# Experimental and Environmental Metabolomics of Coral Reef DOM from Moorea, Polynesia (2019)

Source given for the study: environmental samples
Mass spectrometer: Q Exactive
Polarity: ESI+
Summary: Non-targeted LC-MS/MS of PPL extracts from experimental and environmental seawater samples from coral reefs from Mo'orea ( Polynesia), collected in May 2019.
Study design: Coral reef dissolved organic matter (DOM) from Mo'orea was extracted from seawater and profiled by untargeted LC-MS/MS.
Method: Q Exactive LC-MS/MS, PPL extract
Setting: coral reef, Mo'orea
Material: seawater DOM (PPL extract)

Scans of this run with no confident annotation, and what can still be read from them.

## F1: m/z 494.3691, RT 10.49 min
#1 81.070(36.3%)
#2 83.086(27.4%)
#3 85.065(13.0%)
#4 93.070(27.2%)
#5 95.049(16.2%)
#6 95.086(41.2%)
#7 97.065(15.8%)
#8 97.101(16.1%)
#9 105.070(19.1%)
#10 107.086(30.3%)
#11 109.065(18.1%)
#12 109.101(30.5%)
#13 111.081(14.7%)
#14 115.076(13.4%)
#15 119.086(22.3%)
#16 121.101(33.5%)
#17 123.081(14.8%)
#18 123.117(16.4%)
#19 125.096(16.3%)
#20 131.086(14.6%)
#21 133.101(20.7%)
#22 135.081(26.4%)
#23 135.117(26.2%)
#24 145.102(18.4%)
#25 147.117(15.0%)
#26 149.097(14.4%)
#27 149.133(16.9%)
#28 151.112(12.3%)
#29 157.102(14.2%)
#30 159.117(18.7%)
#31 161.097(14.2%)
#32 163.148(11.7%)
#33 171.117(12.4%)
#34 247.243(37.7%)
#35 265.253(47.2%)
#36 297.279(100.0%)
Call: Candidate ion formulas, none certain: C25H52NO8+ 0.84. Assuming C25H52NO8+: assigned ions: 297.279 C19H37O2+, 265.253 C18H33O+, 247.243 C18H31+, 171.117 C13H15+, 163.148 C12H19+, 161.097 C11H13O+, 159.117 C12H15+, 157.102 C12H13+, 151.112 C10H15O+, 149.133 C11H17+, 149.097 C10H13O+, 147.117 C11H15+, 145.102 C11H13+, 135.117 C10H15+, 135.081 C9H11O+, 133.101 C10H13+, 131.086 C10H11+, 125.096 C8H13O+, 123.117 C9H15+, 123.081 C8H11O+, 121.101 C9H13+, 119.086 C9H11+, 115.076 C6H11O2+, 111.081 C7H11O+, 109.101 C8H13+, 109.065 C7H9O+, 107.086 C8H11+, 105.070 C8H9+, 97.101 C7H13+, 97.065 C6H9O+, 95.086 C7H11+, 95.049 C6H7O+, 93.070 C7H9+, 85.065 C5H9O+, 83.086 C6H11+, 81.070 C6H9+. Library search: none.

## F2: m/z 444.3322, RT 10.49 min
#1 81.070(7.0%) <C6H9+>
#2 83.086(20.0%) <C6H11+>
#3 89.060(52.0%)
#4 93.070(10.4%) <C7H9+>
#5 95.049(4.2%) <C6H7O+>
#6 95.086(9.8%) <C7H11+>
#7 98.984(10.2%)
#8 101.096(22.6%) <C6H13O+>
#9 105.070(4.0%) <C8H9+>
#10 107.086(5.5%) <C8H11+>
#11 109.101(6.4%) <C8H13+>
#12 115.076(6.2%) <C6H11O2+>
#13 119.086(5.1%) <C9H11+>
#14 121.065(52.8%) <C8H9O+>
#15 121.101(5.6%) <C9H13+>
#16 123.081(3.7%)
#17 133.086(40.8%)
#18 135.081(4.3%) <C9H11O+>
#19 135.117(3.9%)
#20 143.011(13.4%)
#21 147.081(9.9%) <C10H11O+>
#22 149.096(4.0%) <C10H13O+>
#23 159.117(3.8%)
#24 165.091(37.3%) <C10H13O2+>
#25 177.112(6.7%)
#26 199.073(100.0%)
#27 209.117(16.3%) <C12H17O3+>
#28 227.126(3.7%)
#29 233.190(14.3%) <C16H25O+>
#30 277.217(15.6%)
#31 299.162(74.4%)
#32 315.181(79.6%) <C16H27O6+>
#33 323.185(5.0%)
#34 377.234(4.7%)
#35 399.251(39.9%)
#36 427.306(20.5%) <C24H43O6+>
Call: Composition C24H46NO6+; not identified further. Estimated probability 1.00.

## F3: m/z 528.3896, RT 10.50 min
#1 81.070(23.5%) <C6H9+>
#2 93.070(14.8%) <C7H9+>
#3 95.049(8.2%) <C6H7O+>
#4 95.086(43.1%) <C7H11+>
#5 105.070(11.3%) <C8H9+>
#6 107.086(16.5%) <C8H11+>
#7 109.065(8.2%) <C7H9O+>
#8 109.101(23.5%) <C8H13+>
#9 119.086(11.7%) <C9H11+>
#10 121.101(11.0%) <C9H13+>
#11 123.081(20.2%) <C8H11O+>
#12 123.117(10.2%) <C9H15+>
#13 128.144(47.6%) <C8H18N+>
#14 133.101(11.9%) <C10H13+>
#15 135.117(11.4%) <C10H15+>
#16 137.096(9.0%) <C9H13O+>
#17 141.091(26.5%) <C8H13O2+>
#18 142.159(12.8%) <C9H20N+>
#19 145.101(8.4%) <C11H13+>
#20 147.117(8.5%) <C11H15+>
#21 149.096(8.3%) <C10H13O+>
#22 151.076(27.3%) <C9H11O2+>
#23 154.123(33.9%) <C9H16NO+>
#24 158.118(42.8%) <C8H16NO2+>
#25 159.102(28.0%) <C8H15O3+>
#26 159.117(12.7%) <C12H15+>
#27 169.086(33.1%) <C9H13O3+>
#28 169.122(18.1%) <C10H17O2+>
#29 186.149(100.0%) <C10H20NO2+>
#30 201.112(11.7%) <C10H17O4+>
#31 218.139(43.7%) <C10H20NO4+>
#32 279.232(36.0%) <C18H31O2+>
#33 311.259(12.9%) <C19H35O3+>
#34 354.229(8.6%) <C19H32NO5+>
#35 386.255(11.4%) <C20H36NO6+>
#36 528.390(17.8%) <C29H54NO7+ (precursor)>
Call: C29H54NO7+; most likely C29H53NO7 as [M+H]+. No structure assigned. Estimated probability 0.70.

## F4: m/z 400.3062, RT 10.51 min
#1 81.070(9.2%) <C6H9+>
#2 83.086(17.8%) <C6H11+>
#3 84.089(7.6%)
#4 89.060(36.3%)
#5 93.070(13.0%) <C7H9+>
#6 95.086(10.2%) <C7H11+>
#7 98.984(14.7%)
#8 101.096(17.9%) <C6H13O+>
#9 102.100(7.6%)
#10 107.086(8.2%) <C8H11+>
#11 109.101(9.5%) <C8H13+>
#12 119.086(7.3%) <C9H11+>
#13 121.065(57.7%) <C8H9O+>
#14 133.086(20.9%)
#15 133.101(6.6%) <C10H13+>
#16 143.011(13.4%)
#17 145.101(8.1%) <C11H13+>
#18 147.081(7.7%) <C10H11O+>
#19 165.091(40.1%) <C10H13O2+>
#20 199.073(67.1%)
#21 200.077(33.8%)
#22 209.117(10.3%) <C12H17O3+>
#23 233.190(11.1%)
#24 241.159(8.5%)
#25 259.170(7.1%)
#26 269.154(15.1%)
#27 271.154(100.0%) <C14H23O5+>
#28 287.165(11.5%)
#29 299.162(12.6%)
#30 300.166(26.1%)
#31 301.180(12.7%)
#32 311.295(15.5%) <C20H39O2+>
#33 319.191(21.8%)
#34 333.206(10.2%)
#35 351.219(9.2%)
#36 383.280(9.5%) <C22H39O5+>
Call: [M+NH4]+ of C22H38O5; a weak lead is Triton X-45(n=4), CC(C)(C)CC(C)(C)c1ccc(OCCOCCOCCOCCO)cc1 or something close to it. Estimated probability 0.51.
Possible structures for C22H38O5 [M+NH4]+ (probability): Triton X-45(n=4), CC(C)(C)CC(C)(C)c1ccc(OCCOCCOCCOCCO)cc1 0.35 | none of these 0.65

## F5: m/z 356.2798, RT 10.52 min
#1 81.071(9.7%)
#2 89.061(22.8%)
#3 93.071(12.1%)
#4 95.050(5.0%)
#5 95.087(11.7%)
#6 107.086(8.6%) <C8H11+>
#7 109.101(8.1%) <C8H13+>
#8 119.086(7.0%) <C9H11+>
#9 121.065(57.6%) <C8H9O+>
#10 121.101(7.5%) <C9H13+>
#11 123.117(5.8%) <C9H15+>
#12 133.065(5.9%) <C9H9O+>
#13 133.086(14.9%)
#14 133.101(6.5%) <C10H13+>
#15 135.117(5.2%) <C10H15+>
#16 137.060(23.1%) <C8H9O2+>
#17 138.063(12.2%)
#18 139.075(8.7%) <C8H11O2+>
#19 145.101(5.3%) <C11H13+>
#20 147.081(6.2%) <C10H11O+>
#21 159.117(5.2%) <C12H15+>
#22 161.133(5.4%) <C12H17+>
#23 165.091(46.6%) <C10H13O2+>
#24 191.107(6.3%) <C12H15O2+>
#25 209.117(5.5%)
#26 227.128(100.0%) <C12H19O4+>
#27 233.154(5.1%)
#28 247.170(14.9%)
#29 257.154(5.3%)
#30 275.165(25.1%)
#31 289.212(13.6%)
#32 293.174(5.2%)
#33 306.215(23.1%)
#34 307.193(20.2%)
#35 321.241(9.0%)
#36 324.227(8.7%)
Call: C20H38NO4+; most likely C20H34O4 as [M+NH4]+. No structure assigned. A better scan would help confirm this. Estimated probability 0.77.

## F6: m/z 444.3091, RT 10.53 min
#1 81.070(31.6%) <C6H9+>
#2 89.060(26.7%) <C4H9O2+>
#3 93.070(33.2%) <C7H9+>
#4 95.086(30.1%) <C7H11+>
#5 105.070(25.1%) <C8H9+>
#6 107.086(32.0%) <C8H11+>
#7 109.101(24.9%) <C8H13+>
#8 119.086(29.6%) <C9H11+>
#9 121.065(33.8%) <C8H9O+>
#10 133.101(28.3%) <C10H13+>
#11 145.101(23.4%) <C11H13+>
#12 157.101(25.2%) <C12H13+>
#13 161.096(23.9%) <C11H13O+>
#14 165.091(28.0%) <C10H13O2+>
#15 167.107(24.3%) <C10H15O2+>
#16 197.133(33.1%) <C15H17+>
#17 199.073(67.1%) <C6H16O5P+>
#18 215.143(40.6%) <C15H19O+>
#19 225.128(36.5%)
#20 239.144(33.2%)
#21 243.138(40.4%)
#22 257.154(50.6%)
#23 267.138(67.2%)
#24 275.165(56.1%)
#25 285.149(92.4%)
#26 299.164(100.0%)
#27 303.160(42.2%)
#28 315.181(40.5%)
#29 317.176(70.8%)
#30 327.160(26.9%)
#31 335.187(33.3%)
#32 345.170(64.4%)
#33 349.202(30.8%)
#34 363.180(37.5%)
#35 367.214(27.5%)
#36 399.252(27.6%) <C18H40O7P+>
Call: Best ion formula, uncertain: C20H47NO7P+. A better scan would help confirm this. Estimated probability 0.83.

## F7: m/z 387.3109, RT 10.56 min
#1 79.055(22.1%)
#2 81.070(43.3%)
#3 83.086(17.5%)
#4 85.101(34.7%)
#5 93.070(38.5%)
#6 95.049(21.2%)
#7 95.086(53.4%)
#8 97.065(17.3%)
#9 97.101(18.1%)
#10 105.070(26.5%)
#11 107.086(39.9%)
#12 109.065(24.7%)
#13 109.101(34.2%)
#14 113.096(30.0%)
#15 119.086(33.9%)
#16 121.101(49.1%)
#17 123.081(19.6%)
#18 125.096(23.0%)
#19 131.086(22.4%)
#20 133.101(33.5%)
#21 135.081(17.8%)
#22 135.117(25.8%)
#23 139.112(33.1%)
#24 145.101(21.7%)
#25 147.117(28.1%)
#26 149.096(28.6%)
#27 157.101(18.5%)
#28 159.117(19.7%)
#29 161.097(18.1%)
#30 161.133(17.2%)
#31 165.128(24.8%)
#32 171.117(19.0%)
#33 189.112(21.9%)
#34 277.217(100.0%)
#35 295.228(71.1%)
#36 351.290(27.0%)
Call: Precursor loses 2 H2O to 351.290. Candidate ion formulas, none certain: C22H43O5+ 0.60. If right, neutral C22H42O5, [M+H]+. Assuming C22H43O5+: peaks explained: 351.290 C22H39O3+, 189.112 C9H17O4+, 171.117 C13H15+, 165.128 C11H17O+, 161.133 C12H17+, 161.097 C11H13O+, 159.117 C12H15+, 157.101 C12H13+, 149.096 C10H13O+, 147.117 C11H15+, 145.101 C11H13+, 139.112 C9H15O+, 135.117 C10H15+, 135.081 C9H11O+, 133.101 C10H13+, 131.086 C10H11+, 125.096 C8H13O+, 123.081 C8H11O+, 121.101 C9H13+, 119.086 C9H11+, 113.096 C7H13O+, 109.101 C8H13+, 109.065 C7H9O+, 107.086 C8H11+, 105.070 C8H9+, 97.101 C7H13+, 97.065 C6H9O+, 95.086 C7H11+, 95.049 C6H7O+, 93.070 C7H9+, 85.101 C6H13+, 83.086 C6H11+, 81.070 C6H9+, 79.055 C6H7+. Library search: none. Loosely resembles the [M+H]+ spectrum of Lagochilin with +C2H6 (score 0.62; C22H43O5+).

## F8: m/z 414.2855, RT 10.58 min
#1 75.044(100.0%) <C3H7O2+>
#2 81.070(35.9%) <C6H9+>
#3 93.070(21.6%) <C7H9+>
#4 95.049(15.7%) <C6H7O+>
#5 95.086(34.9%) <C7H11+>
#6 97.065(19.3%) <C6H9O+>
#7 105.070(17.4%) <C8H9+>
#8 107.086(27.8%) <C8H11+>
#9 109.101(32.3%) <C8H13+>
#10 111.081(15.9%) <C7H11O+>
#11 115.076(17.8%) <C6H11O2+>
#12 119.086(22.9%) <C9H11+>
#13 121.101(29.9%) <C9H13+>
#14 123.081(16.8%) <C8H11O+>
#15 127.076(16.4%) <C7H11O2+>
#16 129.091(27.3%) <C7H13O2+>
#17 133.101(23.6%) <C10H13+>
#18 135.081(16.3%) <C9H11O+>
#19 135.117(18.0%) <C10H15+>
#20 141.091(17.7%) <C8H13O2+>
#21 145.101(16.6%) <C11H13+>
#22 147.117(18.8%) <C11H15+>
#23 153.091(16.7%) <C9H13O2+>
#24 159.117(19.4%) <C12H15+>
#25 161.133(17.9%) <C12H17+>
#26 237.112(22.1%)
#27 273.185(18.5%)
#28 283.170(22.4%) <C19H23O2+>
#29 287.201(19.7%) <C19H27O2+>
#30 301.180(36.4%) <C19H25O3+>
#31 305.211(20.5%) <C19H29O3+>
#32 315.196(29.0%) <C20H27O3+>
#33 333.206(76.2%) <C20H29O4+>
#34 347.223(31.9%)
#35 365.234(56.3%)
#36 379.250(43.8%)
Call: Best ion formula, uncertain: C22H40NO6+. Estimated probability 0.73.
